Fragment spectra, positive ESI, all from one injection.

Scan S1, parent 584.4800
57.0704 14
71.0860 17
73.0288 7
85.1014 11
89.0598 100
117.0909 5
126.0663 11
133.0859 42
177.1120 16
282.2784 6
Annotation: Fragments with one fitting formula: 89.0598 C4H9O2+, 85.1014 C6H13+, 73.0288 C3H5O2+, 71.0860 C5H11+, 57.0704 C4H9+. Elutes at 5.7 min.

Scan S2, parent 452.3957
57.0704 17 C4H9+
71.0859 19 C5H11+
85.1014 11 C6H13+
89.0598 100
133.0860 58
151.0966 6 C6H15O4+
177.1123 10
239.1489 40 C10H23O6+
240.1521 5
435.3698 6 C24H51O6+ loss of NH3
Annotation: Tentatively CCCCCCCCCCCCCCOCCOCCOCCOCCOCCO or a related isomer (C24H50O6, [M+NH4]+). Likely class: Organooxygen compounds. Elutes at 5.7 min.
Possible structures for C24H50O6 [M+NH4]+ (probability): CCCCCCCCCCCCCCOCCOCCOCCOCCOCCO: 55% | other: 45%

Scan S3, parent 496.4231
57.0704 17 C4H9+
71.0859 20 C5H11+
85.1013 12 C6H13+
89.0598 100
90.0632 4
133.0860 60
177.1123 14
283.1747 28 C12H27O7+
284.1787 4
479.3941 6 C26H55O7+ loss of NH3
Annotation: Tentatively 3,6,9,12,15,18-Hexaoxadotriacontan-1-ol, CCCCCCCCCCCCCCOCCOCCOCCOCCOCCOCCO or a related isomer (C26H54O7, [M+NH4]+). Likely class: Organooxygen compounds. Elutes at 5.7 min.
Possible structures for C26H54O7 [M+NH4]+ (probability): 3,6,9,12,15,18-Hexaoxadotriacontan-1-ol, CCCCCCCCCCCCCCOCCOCCOCCOCCOCCOCCO: 58% | other: 42%

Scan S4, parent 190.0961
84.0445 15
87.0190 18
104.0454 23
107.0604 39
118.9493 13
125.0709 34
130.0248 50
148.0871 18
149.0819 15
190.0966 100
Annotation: C10H12N3O+; most likely C10H11N3O as [M+H]+. No structure assigned. Elutes at 5.7 min.

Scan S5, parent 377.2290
57.0704 100 C4H9+
71.0858 10 C5H11+
73.0287 35 C3H5O2+
85.1013 5 C6H13+
89.0598 10
100.0757 14
151.0966 14 C6H15O4+
156.1384 81
157.1420 8
179.0916 6 C7H15O5+
Annotation: Best ion formula, uncertain: C22H33O5+. This spectrum alone may not be enough to confirm it. Elutes at 5.7 min.

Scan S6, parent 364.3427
57.0704 24 C4H9+
71.0858 23 C5H11+
73.0287 7 C3H5O2+
85.1013 16 C6H13+
89.0598 100
107.0705 6 C4H11O3+
133.0860 20
151.0966 83 C6H15O4+
152.1004 6
347.3168 7 C20H43O4+ loss of NH3
Annotation: [M+NH4]+ of C20H42O4; probably 2-[2-(2-tetradecoxyethoxy)ethoxy]ethanol, CCCCCCCCCCCCCCOCCOCCOCCO or a near isomer. Likely class: Organooxygen compounds. Elutes at 5.7 min.
Possible structures for C20H42O4 [M+NH4]+ (probability): 2-[2-(2-tetradecoxyethoxy)ethoxy]ethanol, CCCCCCCCCCCCCCOCCOCCOCCO: 71% | other: 29%

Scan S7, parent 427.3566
69.0702 28 C5H9+
81.0701 6 C6H9+
83.0857 14 C6H11+
97.1012 7 C7H13+
149.0961 8 C10H13O+
163.1118 7 C11H15O+
165.0911 100 C10H13O2+
166.0944 10
191.1066 8 C12H15O2+
205.1224 12 C13H17O2+
Annotation: C29H47O2+; most likely C29H46O2 as [M+H]+. No structure assigned. Likely class: Prenol lipids. Elutes at 5.7 min.
Possible structures for C29H46O2 [M+H]+ (probability): CC(C)=CCCC(C)=CCCC(C)CCCC1(C)CCc2c(C)c(O)c(C)c(C)c2O1: 49% | other: 51%

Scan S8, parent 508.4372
69.0703 12 C5H9+
81.0701 6 C6H9+
83.0857 7 C6H11+
95.0854 6 C7H11+
109.1011 6 C8H13+
126.0220 16
165.0911 100 C10H13O2+
166.0947 10
205.1224 10 C13H17O2+
427.3568 25 C29H47O2+ loss of C2H11NO2
Annotation: C31H58NO4+; most likely C31H54O4 as [M+NH4]+. No structure assigned. Likely class: Prenol lipids. Elutes at 5.7 min.

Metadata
Organism: Mus musculus
Instrument: Q Exactive
Preparation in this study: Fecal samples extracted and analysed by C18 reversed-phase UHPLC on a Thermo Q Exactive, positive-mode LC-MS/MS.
Material: feces
Time: day 4 of sleep disruption
Treatment: sleep disruption
Medium: high-fat diet
Latitude and longitude as deposited: 42.06 N, 87.67 W
Strain: C57BL/6N
Method: C18 RP UHPLC, Q Exactive, positive mode
Title: ONR MouseStudy
Keywords: Sleep Disruption
